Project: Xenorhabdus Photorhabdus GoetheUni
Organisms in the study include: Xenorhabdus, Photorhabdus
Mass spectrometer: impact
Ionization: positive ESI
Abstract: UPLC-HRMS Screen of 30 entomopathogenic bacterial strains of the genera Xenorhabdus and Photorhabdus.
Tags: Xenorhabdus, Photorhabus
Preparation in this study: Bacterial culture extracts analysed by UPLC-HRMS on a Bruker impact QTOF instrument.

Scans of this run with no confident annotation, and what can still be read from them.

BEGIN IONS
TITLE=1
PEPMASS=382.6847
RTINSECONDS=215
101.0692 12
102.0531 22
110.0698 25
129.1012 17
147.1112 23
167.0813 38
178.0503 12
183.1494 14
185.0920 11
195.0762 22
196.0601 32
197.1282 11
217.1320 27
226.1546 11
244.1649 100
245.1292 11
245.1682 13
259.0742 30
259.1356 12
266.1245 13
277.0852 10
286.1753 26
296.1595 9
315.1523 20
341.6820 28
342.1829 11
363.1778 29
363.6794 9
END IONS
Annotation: Small ions: 102.0531 C4H8NO2+, 101.0692 C4H9N2O+.

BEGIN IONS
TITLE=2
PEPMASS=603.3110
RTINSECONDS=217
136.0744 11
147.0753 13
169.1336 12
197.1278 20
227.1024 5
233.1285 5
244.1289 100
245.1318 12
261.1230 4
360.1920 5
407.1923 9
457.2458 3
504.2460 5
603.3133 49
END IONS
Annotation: [M+H]+ of C29H42N6O8; probably CC(C)C(N)C(=O)N1CCCC1C(=O)NC(Cc1ccc(O)cc1)C(=O)N1CCCC1C(=O)NC(CCC(N)=O)C(=O)O or a near isomer. Likely class: Polypeptides. Confidence 0.78.
Chance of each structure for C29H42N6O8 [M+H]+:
CC(C)C(N)C(=O)N1CCCC1C(=O)NC(Cc1ccc(O)cc1)C(=O)N1CCCC1C(=O)NC(CCC(N)=O)C(=O)O: 0.78
something else: 0.22
Fragment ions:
m/z 136.0744 C8H10NO+
m/z 147.0753 C5H11N2O3+
m/z 169.1336 C9H17N2O+
m/z 197.1278 C10H17N2O2+
m/z 504.2460 C24H34N5O7+ (loss of C5H9NO)
m/z 603.3133 precursor

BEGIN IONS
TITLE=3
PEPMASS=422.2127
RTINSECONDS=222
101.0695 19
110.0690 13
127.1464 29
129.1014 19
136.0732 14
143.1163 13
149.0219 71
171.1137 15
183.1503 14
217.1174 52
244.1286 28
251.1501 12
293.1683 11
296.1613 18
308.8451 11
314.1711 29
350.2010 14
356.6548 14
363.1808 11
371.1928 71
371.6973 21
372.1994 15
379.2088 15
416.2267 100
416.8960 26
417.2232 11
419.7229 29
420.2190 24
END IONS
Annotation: Losses from the precursor: C5H7NO3 to 293.1683. Small ions: 127.1464 C9H19+, 101.0695 C4H9N2O+.

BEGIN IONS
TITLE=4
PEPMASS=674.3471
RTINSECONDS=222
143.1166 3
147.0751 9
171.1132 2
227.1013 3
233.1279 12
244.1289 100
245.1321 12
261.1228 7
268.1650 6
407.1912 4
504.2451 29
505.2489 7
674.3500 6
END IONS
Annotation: Tentatively CC(N)C(=O)NC(C(=O)N1CCCC1C(=O)NC(Cc1ccc(O)cc1)C(=O)N1CCCC1C(=O)NC(CCC(N)=O)C(=O)O)C(C)C or a related isomer (C32H47N7O9, [M+H]+). Confidence 0.51.
Chance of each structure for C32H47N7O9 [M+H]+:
CC(N)C(=O)NC(C(=O)N1CCCC1C(=O)NC(Cc1ccc(O)cc1)C(=O)N1CCCC1C(=O)NC(CCC(N)=O)C(=O)O)C(C)C: 0.51
something else: 0.49
Fragment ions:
m/z 147.0751 C5H11N2O3+
m/z 674.3500 precursor

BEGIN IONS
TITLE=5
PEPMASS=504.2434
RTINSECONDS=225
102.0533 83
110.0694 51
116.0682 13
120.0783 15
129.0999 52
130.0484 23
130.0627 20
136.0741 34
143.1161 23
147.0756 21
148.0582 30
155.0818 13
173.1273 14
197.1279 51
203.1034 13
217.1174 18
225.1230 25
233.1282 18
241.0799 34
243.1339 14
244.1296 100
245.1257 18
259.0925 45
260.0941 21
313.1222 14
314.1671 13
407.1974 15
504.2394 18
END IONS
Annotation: Ion C24H34N5O7+, likely [M+H]+ of C24H33N5O7; structure open. This scan alone may not settle the call. Confidence 0.91.
Chance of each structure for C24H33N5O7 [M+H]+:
NC(=O)CCC(NC(=O)C1CCCN1C(=O)C(Cc1ccc(O)cc1)NC(=O)C1CCCN1)C(=O)O (in silico): 0.19
something else: 0.81
Fragment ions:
m/z 102.0533 C4H8NO2+
m/z 110.0694 C5H8N3+
m/z 120.0783 C8H10N+
m/z 129.0999 C6H13N2O+
m/z 130.0484 C5H8NO3+
m/z 130.0627 C9H8N+
m/z 136.0741 C8H10NO+
m/z 143.1161 C7H15N2O+
m/z 147.0756 C5H11N2O3+
m/z 148.0582 C5H10NO4+
m/z 155.0818 C7H11N2O2+
m/z 173.1273 C8H17N2O2+
m/z 197.1279 C10H17N2O2+
m/z 217.1174 C9H17N2O4+
m/z 241.0799 C10H13N2O5+
m/z 245.1257 C14H17N2O2+
m/z 504.2394 precursor

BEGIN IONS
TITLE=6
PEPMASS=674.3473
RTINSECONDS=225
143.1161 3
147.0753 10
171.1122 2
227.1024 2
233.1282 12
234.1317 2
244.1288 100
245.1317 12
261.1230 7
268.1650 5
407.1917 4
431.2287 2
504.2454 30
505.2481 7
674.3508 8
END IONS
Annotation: Tentatively CC(N)C(=O)NC(C(=O)N1CCCC1C(=O)NC(Cc1ccc(O)cc1)C(=O)N1CCCC1C(=O)NC(CCC(N)=O)C(=O)O)C(C)C or a related isomer (C32H47N7O9, [M+H]+). Confidence 0.51.
Chance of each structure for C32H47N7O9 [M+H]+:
CC(N)C(=O)NC(C(=O)N1CCCC1C(=O)NC(Cc1ccc(O)cc1)C(=O)N1CCCC1C(=O)NC(CCC(N)=O)C(=O)O)C(C)C: 0.51
something else: 0.49
Fragment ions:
m/z 147.0753 C5H11N2O3+
m/z 674.3508 precursor

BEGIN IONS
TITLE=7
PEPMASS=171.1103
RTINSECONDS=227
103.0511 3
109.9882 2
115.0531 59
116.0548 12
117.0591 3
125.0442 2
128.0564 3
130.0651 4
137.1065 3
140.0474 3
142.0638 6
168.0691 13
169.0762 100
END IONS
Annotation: Tentative composition C8H15N2O2+. Much of the strong signal is not assigned to this ion.

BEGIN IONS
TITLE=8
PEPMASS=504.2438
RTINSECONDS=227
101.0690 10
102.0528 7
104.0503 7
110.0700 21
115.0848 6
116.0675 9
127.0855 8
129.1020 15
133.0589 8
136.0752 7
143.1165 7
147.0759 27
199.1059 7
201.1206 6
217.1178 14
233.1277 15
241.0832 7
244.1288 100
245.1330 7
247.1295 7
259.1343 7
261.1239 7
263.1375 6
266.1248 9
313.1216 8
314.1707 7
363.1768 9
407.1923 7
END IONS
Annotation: Ion C24H34N5O7+, likely [M+H]+ of C24H33N5O7; structure open. Likely class: Polypeptides. This scan alone may not settle the call. Confidence 0.93.
Chance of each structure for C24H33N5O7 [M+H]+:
NC(=O)CCC(NC(=O)C1CCCN1C(=O)C(Cc1ccc(O)cc1)NC(=O)C1CCCN1)C(=O)O (in silico): 0.19
something else: 0.81
Fragment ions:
m/z 101.0690 C4H9N2O+
m/z 110.0700 C5H8N3+
m/z 115.0848 C5H11N2O+
m/z 127.0855 C6H11N2O+
m/z 129.1020 C6H13N2O+
m/z 133.0589 C4H9N2O3+
m/z 136.0752 C8H10NO+
m/z 143.1165 C7H15N2O+
m/z 147.0759 C5H11N2O3+
m/z 199.1059 C9H15N2O3+
m/z 201.1206 C9H17N2O3+
m/z 241.0832 C15H13O3+
m/z 247.1295 C15H19O3+

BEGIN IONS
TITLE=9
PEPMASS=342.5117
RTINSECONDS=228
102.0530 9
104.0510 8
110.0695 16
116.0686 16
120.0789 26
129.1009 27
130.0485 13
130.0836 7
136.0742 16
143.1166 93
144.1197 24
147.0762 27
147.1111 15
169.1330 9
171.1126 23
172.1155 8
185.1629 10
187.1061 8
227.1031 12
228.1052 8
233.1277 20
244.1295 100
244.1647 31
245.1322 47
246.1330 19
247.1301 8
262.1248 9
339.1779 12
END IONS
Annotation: Small ions: 116.0686 C5H10NO2+, 102.0530 C4H8NO2+.

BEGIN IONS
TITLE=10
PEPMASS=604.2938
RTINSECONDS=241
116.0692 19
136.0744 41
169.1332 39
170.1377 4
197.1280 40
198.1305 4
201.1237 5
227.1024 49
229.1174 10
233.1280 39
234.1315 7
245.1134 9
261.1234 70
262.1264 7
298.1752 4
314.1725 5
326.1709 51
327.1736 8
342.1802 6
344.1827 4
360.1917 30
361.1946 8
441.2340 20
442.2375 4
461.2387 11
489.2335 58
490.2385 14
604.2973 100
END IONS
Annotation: [M+H]+ of C29H41N5O9; probably beta-casochemotide-1, CC(C)C(NC(=O)C1CCCN1C(=O)C(N)Cc1ccc(O)cc1)C(=O)NC(CCC(=O)O)C(=O)N1CCCC1C(=O)O or a near isomer. Confidence 0.74.
Chance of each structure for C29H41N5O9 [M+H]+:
beta-casochemotide-1, CC(C)C(NC(=O)C1CCCN1C(=O)C(N)Cc1ccc(O)cc1)C(=O)NC(CCC(=O)O)C(=O)N1CCCC1C(=O)O: 0.74
something else: 0.26
Fragment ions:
m/z 116.0692 C5H10NO2+
m/z 136.0744 C8H10NO+
m/z 169.1332 C9H17N2O+
m/z 197.1280 C10H17N2O2+
m/z 229.1174 C10H17N2O4+
m/z 314.1725 C19H24NO3+
m/z 344.1827 C20H26NO4+
m/z 489.2335 C24H33N4O7+
m/z 604.2973 precursor

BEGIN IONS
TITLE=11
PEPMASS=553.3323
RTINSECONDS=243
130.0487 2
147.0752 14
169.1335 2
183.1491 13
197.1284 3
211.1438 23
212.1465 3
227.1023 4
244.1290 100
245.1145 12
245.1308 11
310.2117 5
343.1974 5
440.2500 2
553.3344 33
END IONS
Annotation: Tentatively CC(C)CC(N)C(=O)N1CCCC1C(=O)NC(C(=O)N1CCCC1C(=O)NC(CCC(N)=O)C(=O)O)C(C)C or a related isomer (C26H44N6O7, [M+H]+). Confidence 0.54.
Chance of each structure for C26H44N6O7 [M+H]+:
CC(C)CC(N)C(=O)N1CCCC1C(=O)NC(C(=O)N1CCCC1C(=O)NC(CCC(N)=O)C(=O)O)C(C)C: 0.54
CCC(C)C(N)C(=O)N1CCCC1C(=O)NC(C(=O)N1CCCC1C(=O)NC(CCC(N)=O)C(=O)O)C(C)C (in silico): 0.07
something else: 0.39
Fragment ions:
m/z 147.0752 C5H11N2O3+
m/z 183.1491 C10H19N2O+
m/z 553.3344 precursor

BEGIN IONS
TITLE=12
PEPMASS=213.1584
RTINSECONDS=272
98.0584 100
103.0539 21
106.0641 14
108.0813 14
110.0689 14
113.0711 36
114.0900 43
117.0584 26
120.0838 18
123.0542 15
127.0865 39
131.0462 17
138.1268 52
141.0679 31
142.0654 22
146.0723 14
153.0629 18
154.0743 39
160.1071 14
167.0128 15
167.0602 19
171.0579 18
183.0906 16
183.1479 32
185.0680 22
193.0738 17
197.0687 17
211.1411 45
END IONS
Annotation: Tentative composition C11H21N2O2+. This scan alone may not settle the call. Much of the strong signal is not assigned to this ion.

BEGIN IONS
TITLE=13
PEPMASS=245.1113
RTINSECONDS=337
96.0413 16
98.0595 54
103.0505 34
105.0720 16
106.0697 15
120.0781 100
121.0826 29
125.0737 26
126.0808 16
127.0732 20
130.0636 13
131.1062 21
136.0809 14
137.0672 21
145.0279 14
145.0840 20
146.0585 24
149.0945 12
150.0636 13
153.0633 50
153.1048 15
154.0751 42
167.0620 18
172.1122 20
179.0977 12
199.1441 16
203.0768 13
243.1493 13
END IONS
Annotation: Tentative formulas, best first: C10H17N2O5+ 0.15. Losses from the precursor: C6H6 to 167.0620.

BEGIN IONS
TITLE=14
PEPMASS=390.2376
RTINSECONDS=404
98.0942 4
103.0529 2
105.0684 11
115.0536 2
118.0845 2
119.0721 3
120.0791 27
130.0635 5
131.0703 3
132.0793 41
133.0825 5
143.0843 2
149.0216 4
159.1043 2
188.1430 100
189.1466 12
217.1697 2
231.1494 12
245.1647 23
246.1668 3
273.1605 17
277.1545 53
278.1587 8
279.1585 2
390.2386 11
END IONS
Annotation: Tentative composition C21H32N3O4+. Confidence 0.78.
Fragment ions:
m/z 98.0942 C6H12N+
m/z 105.0684 C8H9+
m/z 120.0791 C8H10N+
m/z 130.0635 C9H8N+
m/z 132.0793 C9H10N+
m/z 149.0216 C8H5O3+
m/z 188.1430 C13H18N+
m/z 231.1494 C14H19N2O+
m/z 245.1647 C15H21N2O+
m/z 390.2386 precursor

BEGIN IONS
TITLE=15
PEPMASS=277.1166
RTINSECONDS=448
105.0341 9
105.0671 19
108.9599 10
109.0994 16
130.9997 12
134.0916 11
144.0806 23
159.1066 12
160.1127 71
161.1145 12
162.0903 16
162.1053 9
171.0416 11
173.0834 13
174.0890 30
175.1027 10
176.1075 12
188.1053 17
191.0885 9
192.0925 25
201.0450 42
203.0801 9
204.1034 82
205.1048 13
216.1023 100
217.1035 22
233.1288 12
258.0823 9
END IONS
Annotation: Tentative composition C17H18NaO2+. Another ion of the same compound would help confirm this. Much of the strong signal is not assigned to this ion.

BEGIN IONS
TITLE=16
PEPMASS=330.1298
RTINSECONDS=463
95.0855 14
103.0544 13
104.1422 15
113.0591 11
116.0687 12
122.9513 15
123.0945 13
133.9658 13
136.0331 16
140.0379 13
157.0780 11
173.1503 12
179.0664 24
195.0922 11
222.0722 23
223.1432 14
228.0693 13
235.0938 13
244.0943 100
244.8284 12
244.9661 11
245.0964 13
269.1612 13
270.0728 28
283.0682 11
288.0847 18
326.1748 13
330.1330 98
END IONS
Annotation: Small ions: 116.0687 C5H10NO2+, 95.0855 C7H11+.

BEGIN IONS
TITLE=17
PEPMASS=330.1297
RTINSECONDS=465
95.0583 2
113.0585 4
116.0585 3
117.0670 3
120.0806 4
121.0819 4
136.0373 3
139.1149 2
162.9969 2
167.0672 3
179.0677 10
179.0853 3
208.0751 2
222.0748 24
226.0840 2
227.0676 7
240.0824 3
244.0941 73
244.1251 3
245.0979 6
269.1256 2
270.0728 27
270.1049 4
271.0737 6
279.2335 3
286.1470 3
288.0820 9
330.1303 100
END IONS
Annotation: Tentative formulas, best first: C11H25NO8P+ 0.33. Losses from the precursor: C3H6 to 288.0820.

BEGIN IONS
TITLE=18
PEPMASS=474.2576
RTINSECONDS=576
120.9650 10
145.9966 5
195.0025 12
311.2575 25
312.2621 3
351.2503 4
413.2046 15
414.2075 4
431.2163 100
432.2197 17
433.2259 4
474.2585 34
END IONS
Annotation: Tentatively the lipid LPE 16:1 (C21H42NO7P, [M+Na]+). Confidence 0.52.
Fragment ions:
m/z 145.9966 C2H6NNaO3P+
m/z 311.2575 C19H35O3+
m/z 413.2046 C19H35NaO6P+ (loss of C2H7NO)
m/z 431.2163 C19H37NaO7P+ (loss of C2H5N)
m/z 474.2585 precursor

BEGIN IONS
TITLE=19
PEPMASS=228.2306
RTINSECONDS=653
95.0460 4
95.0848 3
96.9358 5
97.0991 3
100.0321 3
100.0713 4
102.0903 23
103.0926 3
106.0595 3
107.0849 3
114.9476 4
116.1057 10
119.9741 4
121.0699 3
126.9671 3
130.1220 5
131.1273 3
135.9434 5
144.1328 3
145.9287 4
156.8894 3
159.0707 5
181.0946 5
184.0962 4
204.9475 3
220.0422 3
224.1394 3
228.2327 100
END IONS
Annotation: Tentative composition C14H30NO+.
